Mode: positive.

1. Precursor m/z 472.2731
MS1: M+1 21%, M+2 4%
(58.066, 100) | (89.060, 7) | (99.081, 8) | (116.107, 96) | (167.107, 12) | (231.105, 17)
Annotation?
By mass alone: 116.107 C6H14NO+, 99.081 C6H11O+, 89.060 C4H9O2+. Retention 0.7 min. Collision energy 40.

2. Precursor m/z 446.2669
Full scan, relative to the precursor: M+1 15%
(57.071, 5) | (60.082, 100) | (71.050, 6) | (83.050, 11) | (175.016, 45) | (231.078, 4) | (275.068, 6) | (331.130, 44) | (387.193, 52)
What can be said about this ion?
By mass alone: 83.050 C5H7O+, 71.050 C4H7O+. Retention 0.7 min. Collision energy 40.

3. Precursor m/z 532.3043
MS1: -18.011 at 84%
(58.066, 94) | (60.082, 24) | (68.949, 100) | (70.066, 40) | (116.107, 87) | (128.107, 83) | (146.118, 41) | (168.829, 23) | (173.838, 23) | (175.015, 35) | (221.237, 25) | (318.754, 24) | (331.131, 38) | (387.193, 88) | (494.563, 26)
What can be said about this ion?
By mass alone: 146.118 C7H16NO2+, 116.107 C6H14NO+, 70.066 C4H8N+, 60.082 C3H10N+, 58.066 C3H8N+. Often a marker: 70.066 (proline immonium); isomers are possible. Retention 0.8 min. Collision energy 40.

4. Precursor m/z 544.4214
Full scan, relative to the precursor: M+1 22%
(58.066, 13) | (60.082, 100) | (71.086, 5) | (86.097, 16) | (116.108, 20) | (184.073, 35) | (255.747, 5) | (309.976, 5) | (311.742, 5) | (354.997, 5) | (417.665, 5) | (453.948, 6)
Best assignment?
By mass alone: 116.108 C6H14NO+, 86.097 C5H12N+, 58.066 C3H8N+. Retention 1.1 min. Collision energy 40.

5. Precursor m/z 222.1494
(56.050, 7) C3H6N+ | (57.046, 10) | (70.066, 15) C4H8N+ | (71.050, 6) C4H7O+ | (85.077, 12) | (93.058, 9) | (94.066, 10) C6H8N+ | (96.081, 68) C6H10N+ | (97.077, 100) | (98.084, 37) | (108.081, 70) C7H10N+ | (110.097, 11) C7H12N+ | (115.087, 25) | (122.097, 6) | (126.092, 68) C7H12NO+ | (135.092, 10) | (138.092, 18) C8H12NO+ | (146.097, 10) C10H12N+ | (147.092, 6) | (148.112, 10) | (150.091, 8) C9H12NO+ | (160.112, 14) C11H14N+ | (164.106, 6) | (165.102, 8) | (165.139, 30) | (167.118, 13) | (178.123, 52) C11H16NO+ | (205.134, 12)
Best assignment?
Best ion formula, uncertain: C13H20NO2+. This spectrum alone may not be enough to confirm it. The spectrum may be mixed. Retention 1.6 min. Collision energy 40.

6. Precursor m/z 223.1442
(58.066, 33) C3H8N+ | (70.066, 100) C4H8N+ | (84.081, 36) C5H10N+ | (96.081, 53) C6H10N+ | (97.077, 69) C5H9N2+ | (97.085, 31) | (98.061, 36) C5H8NO+ | (98.079, 36) | (98.097, 79) C6H12N+ | (108.081, 57) C7H10N+ | (109.085, 36) | (110.097, 21) C7H12N+ | (122.097, 27) | (123.092, 29) C7H11N2+ | (124.113, 23) C8H14N+ | (126.092, 48) C7H12NO+ | (127.095, 35) | (135.092, 38) | (137.107, 43) C8H13N2+ | (148.076, 36) C9H10NO+ | (150.128, 22) C10H16N+ | (154.122, 38) C9H16NO+ | (163.123, 21) | (166.122, 38) | (177.139, 63) | (179.126, 45) | (194.166, 31) | (205.133, 29)
Identity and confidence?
Best ion formula, uncertain: C12H19N2O2+. The spectrum may be mixed. Retention 2.8 min. Collision energy 40.

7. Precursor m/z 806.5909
(60.082, 9) C3H10N+ | (71.074, 4) | (86.097, 30) C5H12N+ | (98.985, 4) H4O4P+ | (125.000, 21) C2H6O4P+ | (184.073, 100) C5H15NO4P+ | (575.503, 6)
What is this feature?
Tentatively the lipid PC 35:1;O2 (C43H84NO10P, [M+H]+). The spectrum may be mixed. Retention 5.5 min. Collision energy 40.

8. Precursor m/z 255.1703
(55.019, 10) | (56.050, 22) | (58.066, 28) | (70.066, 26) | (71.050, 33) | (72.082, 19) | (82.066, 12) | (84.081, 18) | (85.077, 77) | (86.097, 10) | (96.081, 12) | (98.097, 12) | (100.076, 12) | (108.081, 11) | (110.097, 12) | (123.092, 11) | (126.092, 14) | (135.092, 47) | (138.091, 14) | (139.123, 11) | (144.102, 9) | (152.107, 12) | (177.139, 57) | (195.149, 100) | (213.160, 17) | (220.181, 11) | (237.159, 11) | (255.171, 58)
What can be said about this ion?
Mass differences fit C2H4O2 to 195.149. By mass alone: 123.092 C7H11N2+, 110.097 C7H12N+, 108.081 C7H10N+, 100.076 C5H10NO+, 98.097 C6H12N+, 96.081 C6H10N+, 86.097 C5H12N+, 85.077 C4H9N2+, 84.081 C5H10N+, 82.066 C5H8N+, 72.082 C4H10N+, 71.050 C4H7O+, 70.066 C4H8N+. Often a marker: 84.081 (lysine or pipecolate immonium), 70.066 (proline immonium); isomers are possible. The spectrum may be mixed. Retention 5.6 min. Collision energy 40.

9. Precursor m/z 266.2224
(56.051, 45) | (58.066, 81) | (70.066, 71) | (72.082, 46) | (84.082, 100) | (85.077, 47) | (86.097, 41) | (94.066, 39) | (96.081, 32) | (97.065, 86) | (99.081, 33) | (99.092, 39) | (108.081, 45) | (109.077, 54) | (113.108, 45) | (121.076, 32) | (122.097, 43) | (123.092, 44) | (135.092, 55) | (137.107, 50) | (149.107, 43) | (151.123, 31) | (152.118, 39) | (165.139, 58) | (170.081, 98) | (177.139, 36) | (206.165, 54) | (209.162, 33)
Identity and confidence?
By mass alone: 152.118 C8H14N3+, 123.092 C7H11N2+, 121.076 C7H9N2+, 113.108 C6H13N2+, 109.077 C6H9N2+, 108.081 C7H10N+, 99.092 C5H11N2+, 99.081 C6H11O+, 97.065 C6H9O+, 96.081 C6H10N+, 94.066 C6H8N+, 86.097 C5H12N+, 85.077 C4H9N2+, 84.082 C5H10N+, 72.082 C4H10N+, 70.066 C4H8N+. Often a marker: 86.097 (leucine or isoleucine immonium), 84.082 (lysine or pipecolate immonium), 70.066 (proline immonium); isomers are possible. The spectrum may be mixed. Retention 5.9 min. Collision energy 40.

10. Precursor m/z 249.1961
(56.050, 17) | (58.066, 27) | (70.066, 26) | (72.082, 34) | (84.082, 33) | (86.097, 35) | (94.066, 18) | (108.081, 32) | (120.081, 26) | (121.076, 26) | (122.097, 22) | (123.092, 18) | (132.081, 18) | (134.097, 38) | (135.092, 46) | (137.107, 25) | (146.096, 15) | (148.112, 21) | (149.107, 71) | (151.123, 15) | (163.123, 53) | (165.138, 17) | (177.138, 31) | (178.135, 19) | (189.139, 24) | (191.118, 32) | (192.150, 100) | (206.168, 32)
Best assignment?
By mass alone: 151.123 C9H15N2+, 132.081 C9H10N+, 123.092 C7H11N2+, 121.076 C7H9N2+, 108.081 C7H10N+, 94.066 C6H8N+, 86.097 C5H12N+, 84.082 C5H10N+, 72.082 C4H10N+, 70.066 C4H8N+, 58.066 C3H8N+. Often a marker: 86.097 (leucine or isoleucine immonium), 84.082 (lysine or pipecolate immonium), 70.066 (proline immonium); isomers are possible. The spectrum may be mixed. Retention 7.5 min. Collision energy 40.

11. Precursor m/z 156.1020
(58.066, 100) C3H8N+ | (83.050, 6) C5H7O+
What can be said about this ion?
Ion C8H14NO2+, likely [M+H]+ of C8H13NO2; structure open. The spectrum may be mixed. Retention 8.3 min. Collision energy 40.

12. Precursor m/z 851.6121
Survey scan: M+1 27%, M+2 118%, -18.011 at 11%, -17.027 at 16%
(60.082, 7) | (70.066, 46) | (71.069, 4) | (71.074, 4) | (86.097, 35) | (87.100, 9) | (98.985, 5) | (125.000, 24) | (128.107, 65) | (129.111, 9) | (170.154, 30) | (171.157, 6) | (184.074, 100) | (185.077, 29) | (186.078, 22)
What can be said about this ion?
By mass alone: 128.107 C7H14NO+, 86.097 C5H12N+, 70.066 C4H8N+. Often a marker: 70.066 (proline immonium); isomers are possible. Retention 8.8 min. Collision energy 40.

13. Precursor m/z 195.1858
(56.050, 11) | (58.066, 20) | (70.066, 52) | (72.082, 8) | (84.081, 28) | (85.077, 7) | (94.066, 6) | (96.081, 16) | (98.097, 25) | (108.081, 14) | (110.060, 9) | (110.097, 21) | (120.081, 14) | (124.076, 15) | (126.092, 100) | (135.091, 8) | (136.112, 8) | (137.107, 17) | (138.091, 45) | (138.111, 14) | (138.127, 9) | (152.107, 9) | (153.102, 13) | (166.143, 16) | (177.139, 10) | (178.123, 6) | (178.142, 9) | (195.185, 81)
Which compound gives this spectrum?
Best ion formula, uncertain: C12H23N2+. This spectrum alone may not be enough to confirm it. The spectrum may be mixed. Retention 12.1 min. Collision energy 40.

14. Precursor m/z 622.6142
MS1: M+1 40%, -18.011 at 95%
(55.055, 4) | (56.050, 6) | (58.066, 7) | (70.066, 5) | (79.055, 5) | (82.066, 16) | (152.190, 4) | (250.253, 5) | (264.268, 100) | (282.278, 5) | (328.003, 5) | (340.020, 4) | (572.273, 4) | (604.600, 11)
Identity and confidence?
The ion is C40H80NO3+. A better scan would help confirm this. Retention 14.0 min. Collision energy 40.

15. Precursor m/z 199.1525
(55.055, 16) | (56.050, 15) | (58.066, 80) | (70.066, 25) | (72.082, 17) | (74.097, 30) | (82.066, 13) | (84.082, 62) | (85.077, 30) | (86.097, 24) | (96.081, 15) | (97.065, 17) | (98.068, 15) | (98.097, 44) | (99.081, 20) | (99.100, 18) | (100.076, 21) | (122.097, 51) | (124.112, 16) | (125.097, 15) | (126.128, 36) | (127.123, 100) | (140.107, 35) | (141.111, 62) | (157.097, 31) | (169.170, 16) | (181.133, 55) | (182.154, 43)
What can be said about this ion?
The ion is C11H20NO2+. The selected precursor is its M+1 isotope peak. The spectrum may be mixed. Retention 14.4 min. Collision energy 40.

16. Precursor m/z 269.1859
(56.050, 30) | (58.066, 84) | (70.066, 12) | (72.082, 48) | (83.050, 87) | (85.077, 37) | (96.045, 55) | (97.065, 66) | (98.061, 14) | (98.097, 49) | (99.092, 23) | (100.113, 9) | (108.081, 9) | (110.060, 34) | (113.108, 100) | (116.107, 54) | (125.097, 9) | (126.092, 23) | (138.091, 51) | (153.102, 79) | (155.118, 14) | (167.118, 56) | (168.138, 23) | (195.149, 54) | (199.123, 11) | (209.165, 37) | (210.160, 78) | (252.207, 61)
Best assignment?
Mass differences fit C2H4O2 to 209.165. By mass alone: 155.118 C8H15N2O+, 126.092 C7H12NO+, 125.097 C8H13O+, 116.107 C6H14NO+, 113.108 C6H13N2+, 110.060 C6H8NO+, 108.081 C7H10N+, 100.113 C6H14N+, 99.092 C5H11N2+, 98.097 C6H12N+, 98.061 C5H8NO+, 97.065 C6H9O+, 96.045 C5H6NO+, 85.077 C4H9N2+, 83.050 C5H7O+, 72.082 C4H10N+, 70.066 C4H8N+. The spectrum may be mixed. Retention 14.9 min. Collision energy 40.

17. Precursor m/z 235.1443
(58.066, 38) C3H8N+ | (70.066, 36) C4H8N+ | (72.082, 33) C4H10N+ | (84.081, 22) C5H10N+ | (94.066, 40) C6H8N+ | (108.081, 36) C7H10N+ | (110.097, 21) C7H12N+ | (120.081, 28) | (121.076, 22) C7H9N2+ | (122.097, 46) | (123.092, 38) C7H11N2+ | (134.097, 100) | (135.092, 40) | (148.087, 21) | (148.112, 22) C10H14N+ | (149.107, 59) C9H13N2+ | (151.123, 68) C9H15N2+ | (163.123, 38) C10H15N2+ | (164.119, 28) | (175.124, 55) C11H15N2+ | (178.134, 60) | (189.139, 30) C12H17N2+ | (192.138, 23) | (192.153, 35) | (193.097, 23) | (193.133, 29) | (206.166, 35) | (235.145, 89) C13H19N2O2+ precursor
What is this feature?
Best ion formula, uncertain: C13H19N2O2+. This ion alone may not settle the call. The spectrum may be mixed. Retention 15.1 min. Collision energy 40.

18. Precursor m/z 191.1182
(134.097, 100) | (148.112, 8) C10H14N+ | (159.104, 4) | (174.128, 11) | (191.118, 4) C11H15N2O+ precursor
Identity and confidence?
Best ion formula, uncertain: C11H15N2O+. The spectrum may be mixed. Retention 15.9 min. Collision energy 40.

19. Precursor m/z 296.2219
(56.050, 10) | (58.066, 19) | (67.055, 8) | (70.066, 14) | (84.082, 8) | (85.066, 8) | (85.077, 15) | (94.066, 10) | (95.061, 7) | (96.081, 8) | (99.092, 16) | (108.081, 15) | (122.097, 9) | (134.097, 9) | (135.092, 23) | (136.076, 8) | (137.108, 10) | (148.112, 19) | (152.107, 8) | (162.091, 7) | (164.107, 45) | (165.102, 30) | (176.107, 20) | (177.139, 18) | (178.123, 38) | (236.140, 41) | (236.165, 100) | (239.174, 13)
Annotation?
By mass alone: 136.076 C8H10NO+, 108.081 C7H10N+, 96.081 C6H10N+, 95.061 C5H7N2+, 94.066 C6H8N+, 85.077 C4H9N2+, 85.066 C5H9O+, 84.082 C5H10N+, 70.066 C4H8N+, 67.055 C5H7+. The spectrum may be mixed. Retention 16.5 min. Collision energy 40.

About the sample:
Organism: Mus musculus
MS platform: Thermo Q Exactive Plus Orbitrap
Study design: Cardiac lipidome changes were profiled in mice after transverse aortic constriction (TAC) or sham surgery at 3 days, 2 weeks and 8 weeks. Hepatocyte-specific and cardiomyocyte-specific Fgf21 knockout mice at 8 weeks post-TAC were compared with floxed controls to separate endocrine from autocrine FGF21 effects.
This injection: genotype: hepatocyte-specific Fgf21 knockout (Alb-Cre); method: positive ion mode, reversed phase C18; treatment: transverse aortic constriction; time: 8 weeks post-surgery; material: heart
Dataset: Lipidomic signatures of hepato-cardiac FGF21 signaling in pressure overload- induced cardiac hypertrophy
